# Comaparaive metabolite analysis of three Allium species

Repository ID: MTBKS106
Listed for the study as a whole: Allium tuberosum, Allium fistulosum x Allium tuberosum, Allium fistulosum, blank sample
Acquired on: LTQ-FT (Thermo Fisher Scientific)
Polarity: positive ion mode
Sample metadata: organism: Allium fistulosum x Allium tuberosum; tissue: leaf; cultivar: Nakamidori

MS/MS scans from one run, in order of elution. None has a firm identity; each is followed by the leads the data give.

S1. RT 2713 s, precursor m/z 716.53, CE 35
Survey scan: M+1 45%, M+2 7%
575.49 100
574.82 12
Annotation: Best ion formula, uncertain: C39H75NO8P+.

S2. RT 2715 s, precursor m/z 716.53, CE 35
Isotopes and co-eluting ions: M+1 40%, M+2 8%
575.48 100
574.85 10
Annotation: Best ion formula, uncertain: C39H75NO8P+. This scan alone may not settle the call.

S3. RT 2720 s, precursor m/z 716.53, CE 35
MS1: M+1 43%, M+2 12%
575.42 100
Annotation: Best ion formula, uncertain: C39H75NO8P+. This scan alone may not settle the call.

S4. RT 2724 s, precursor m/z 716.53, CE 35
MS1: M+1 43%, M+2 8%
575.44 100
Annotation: Best ion formula, uncertain: C39H75NO8P+. This scan alone may not settle the call.

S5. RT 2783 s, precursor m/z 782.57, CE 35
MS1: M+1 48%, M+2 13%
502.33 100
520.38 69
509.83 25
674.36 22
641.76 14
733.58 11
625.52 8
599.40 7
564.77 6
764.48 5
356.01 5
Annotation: Best ion formula, uncertain: C44H81NO8P+. This scan alone may not settle the call.

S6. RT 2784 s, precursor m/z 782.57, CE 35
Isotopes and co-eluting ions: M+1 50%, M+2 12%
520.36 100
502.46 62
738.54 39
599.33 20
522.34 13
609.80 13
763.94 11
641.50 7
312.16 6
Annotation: Best ion formula, uncertain: C44H81NO8P+. This scan alone may not settle the call.

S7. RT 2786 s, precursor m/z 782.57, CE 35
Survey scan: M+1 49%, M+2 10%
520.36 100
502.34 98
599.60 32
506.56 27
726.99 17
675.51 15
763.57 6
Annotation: Best ion formula, uncertain: C44H81NO8P+.

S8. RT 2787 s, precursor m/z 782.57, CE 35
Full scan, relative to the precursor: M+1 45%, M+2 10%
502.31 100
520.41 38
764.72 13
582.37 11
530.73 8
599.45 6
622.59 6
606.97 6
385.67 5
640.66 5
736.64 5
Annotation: Best ion formula, uncertain: C44H81NO8P+. This scan alone may not settle the call.

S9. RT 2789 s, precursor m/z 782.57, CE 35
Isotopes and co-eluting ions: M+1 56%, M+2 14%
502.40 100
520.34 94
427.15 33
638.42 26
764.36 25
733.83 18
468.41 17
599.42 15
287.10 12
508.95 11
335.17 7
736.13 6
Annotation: Probably PC 36:4, C44H80NO8P, as [M+H]+. This scan alone may not settle the call.

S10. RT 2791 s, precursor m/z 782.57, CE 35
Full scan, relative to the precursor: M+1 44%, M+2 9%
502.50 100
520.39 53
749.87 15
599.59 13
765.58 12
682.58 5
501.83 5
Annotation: Probably PC 36:4, C44H80NO8P, as [M+H]+. This scan alone may not settle the call.

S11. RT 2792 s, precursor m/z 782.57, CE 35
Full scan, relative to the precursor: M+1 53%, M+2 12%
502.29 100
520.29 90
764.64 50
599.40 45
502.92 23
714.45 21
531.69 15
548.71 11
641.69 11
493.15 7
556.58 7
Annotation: Best ion formula, uncertain: C44H81NO8P+. This scan alone may not settle the call.

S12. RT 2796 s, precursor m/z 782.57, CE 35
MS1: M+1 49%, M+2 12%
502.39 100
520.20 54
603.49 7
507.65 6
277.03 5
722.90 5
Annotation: Best ion formula, uncertain: C44H81NO8P+. This scan alone may not settle the call.

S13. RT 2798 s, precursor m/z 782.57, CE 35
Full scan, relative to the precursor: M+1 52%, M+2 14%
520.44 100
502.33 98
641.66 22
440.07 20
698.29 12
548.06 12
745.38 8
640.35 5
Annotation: Probably PC 36:4, C44H80NO8P, as [M+H]+. This scan alone may not settle the call.

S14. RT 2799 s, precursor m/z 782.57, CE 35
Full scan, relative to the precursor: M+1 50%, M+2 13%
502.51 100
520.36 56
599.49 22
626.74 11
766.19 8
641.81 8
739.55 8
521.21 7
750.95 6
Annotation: Probably PC 36:4, C44H80NO8P, as [M+H]+. This scan alone may not settle the call.

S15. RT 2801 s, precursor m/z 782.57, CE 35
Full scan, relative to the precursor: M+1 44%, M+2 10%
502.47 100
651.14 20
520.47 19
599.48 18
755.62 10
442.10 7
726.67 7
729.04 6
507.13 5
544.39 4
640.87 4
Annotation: Probably PC 36:4, C44H80NO8P, as [M+H]+. This scan alone may not settle the call.

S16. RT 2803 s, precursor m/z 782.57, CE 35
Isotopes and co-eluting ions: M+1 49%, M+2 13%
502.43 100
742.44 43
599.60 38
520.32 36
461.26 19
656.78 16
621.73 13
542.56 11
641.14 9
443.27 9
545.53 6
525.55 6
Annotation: Best ion formula, uncertain: C44H81NO8P+. This scan alone may not settle the call.

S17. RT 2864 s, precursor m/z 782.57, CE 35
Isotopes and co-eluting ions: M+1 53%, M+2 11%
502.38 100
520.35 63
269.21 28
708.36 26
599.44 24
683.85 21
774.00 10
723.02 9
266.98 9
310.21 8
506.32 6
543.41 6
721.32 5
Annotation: Best ion formula, uncertain: C44H81NO8P+.

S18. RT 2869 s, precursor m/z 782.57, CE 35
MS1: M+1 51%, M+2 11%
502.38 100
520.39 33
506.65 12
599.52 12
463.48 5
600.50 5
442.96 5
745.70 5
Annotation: Best ion formula, uncertain: C44H81NO8P+.

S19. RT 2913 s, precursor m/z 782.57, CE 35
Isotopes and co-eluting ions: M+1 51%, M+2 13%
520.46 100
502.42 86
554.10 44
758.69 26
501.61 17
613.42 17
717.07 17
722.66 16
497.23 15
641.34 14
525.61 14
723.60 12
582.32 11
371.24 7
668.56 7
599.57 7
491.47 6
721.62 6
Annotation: Best ion formula, uncertain: C44H81NO8P+.

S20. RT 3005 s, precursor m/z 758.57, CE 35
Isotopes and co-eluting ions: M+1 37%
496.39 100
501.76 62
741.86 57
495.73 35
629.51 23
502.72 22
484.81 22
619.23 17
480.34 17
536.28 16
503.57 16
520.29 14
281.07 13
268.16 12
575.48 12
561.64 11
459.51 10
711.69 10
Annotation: Best ion formula, uncertain: C42H81NO8P+.

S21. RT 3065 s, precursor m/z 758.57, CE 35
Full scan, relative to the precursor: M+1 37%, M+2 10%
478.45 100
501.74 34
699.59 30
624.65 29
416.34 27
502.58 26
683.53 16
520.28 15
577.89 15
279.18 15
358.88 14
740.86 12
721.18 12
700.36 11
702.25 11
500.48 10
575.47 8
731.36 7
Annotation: Best ion formula, uncertain: C42H81NO8P+.

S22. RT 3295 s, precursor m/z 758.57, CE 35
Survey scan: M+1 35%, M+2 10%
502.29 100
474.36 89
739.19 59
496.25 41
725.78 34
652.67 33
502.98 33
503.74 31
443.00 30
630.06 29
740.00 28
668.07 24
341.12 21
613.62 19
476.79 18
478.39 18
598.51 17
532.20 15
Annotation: Best ion formula, uncertain: C42H81NO8P+.

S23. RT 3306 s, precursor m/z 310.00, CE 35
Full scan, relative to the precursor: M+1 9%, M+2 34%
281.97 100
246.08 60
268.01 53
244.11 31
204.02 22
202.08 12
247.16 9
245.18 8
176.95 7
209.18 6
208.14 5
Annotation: Reads as inorganic or metal-containing ion. This scan alone may not settle the call.

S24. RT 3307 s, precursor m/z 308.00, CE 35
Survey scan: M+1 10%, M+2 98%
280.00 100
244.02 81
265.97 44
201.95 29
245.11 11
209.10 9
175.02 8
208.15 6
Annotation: Reads as inorganic or metal-containing ion. This scan alone may not settle the call.

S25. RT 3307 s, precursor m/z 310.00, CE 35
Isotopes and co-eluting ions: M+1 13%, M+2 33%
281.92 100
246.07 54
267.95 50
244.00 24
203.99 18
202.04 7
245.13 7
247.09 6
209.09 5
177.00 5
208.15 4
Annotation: Reads as inorganic or metal-containing ion. This scan alone may not settle the call.
